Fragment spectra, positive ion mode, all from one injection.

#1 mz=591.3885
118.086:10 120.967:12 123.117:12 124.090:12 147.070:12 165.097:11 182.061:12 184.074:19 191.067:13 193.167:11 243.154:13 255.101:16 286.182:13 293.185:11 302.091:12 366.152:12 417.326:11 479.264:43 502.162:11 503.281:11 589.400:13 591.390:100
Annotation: By mass alone: 123.117 C9H15+, 118.086 C5H12NO2+. Retention 9.7 min.

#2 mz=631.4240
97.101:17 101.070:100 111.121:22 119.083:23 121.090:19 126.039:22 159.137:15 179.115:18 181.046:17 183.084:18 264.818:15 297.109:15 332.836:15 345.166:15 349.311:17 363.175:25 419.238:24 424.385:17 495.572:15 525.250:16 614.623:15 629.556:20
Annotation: By mass alone: 101.070 C4H9N2O+, 97.101 C7H13+. Retention 10.8 min.

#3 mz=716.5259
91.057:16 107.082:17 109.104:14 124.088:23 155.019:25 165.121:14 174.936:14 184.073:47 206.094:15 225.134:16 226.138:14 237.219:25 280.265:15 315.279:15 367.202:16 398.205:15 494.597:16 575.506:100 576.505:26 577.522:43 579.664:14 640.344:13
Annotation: Best ion formula, uncertain: C39H75NO8P+. Likely class: Glycerophospholipids. Retention 13.2 min.

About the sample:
Sample origin: Pseudomonas aeruginosa
MS platform: maXis
Study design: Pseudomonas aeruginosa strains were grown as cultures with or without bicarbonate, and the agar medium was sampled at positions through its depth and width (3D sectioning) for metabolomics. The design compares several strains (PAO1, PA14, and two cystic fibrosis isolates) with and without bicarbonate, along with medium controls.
Strain: PACF09
Treatment: no bicarbonate (control)
Data set: Bicarbonate and Pseudomonas 3D
Keywords: 3D Microbial culture
